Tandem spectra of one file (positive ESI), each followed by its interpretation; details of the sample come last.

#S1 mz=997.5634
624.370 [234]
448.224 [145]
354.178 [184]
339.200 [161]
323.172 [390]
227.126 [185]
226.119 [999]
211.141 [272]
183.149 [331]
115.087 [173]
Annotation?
Low-mass fragments fit 115.087 C5H11N2O+. No confident formula. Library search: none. It comes off at 5.0 min.

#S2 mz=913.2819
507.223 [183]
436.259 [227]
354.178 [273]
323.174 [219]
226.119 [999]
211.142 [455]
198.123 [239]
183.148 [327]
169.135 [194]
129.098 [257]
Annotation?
Low-mass fragments fit 169.135 C9H17N2O+. No confident formula. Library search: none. It comes off at 5.0 min.

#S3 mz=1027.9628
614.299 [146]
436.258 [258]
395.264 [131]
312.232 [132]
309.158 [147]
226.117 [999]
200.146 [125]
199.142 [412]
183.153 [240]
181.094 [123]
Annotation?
No confident formula. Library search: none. It comes off at 4.9 min.

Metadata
Sample origin: Homo sapiens
MS platform: maXis
Study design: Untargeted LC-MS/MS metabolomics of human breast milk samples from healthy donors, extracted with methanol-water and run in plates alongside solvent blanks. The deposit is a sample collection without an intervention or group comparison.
Sample metadata: method: positive ESI, C18 RP-UPLC, maXis Impact, 5 uL injection; extract: methanol-water (4:1); clinical group: healthy; material: breast milk
Accession: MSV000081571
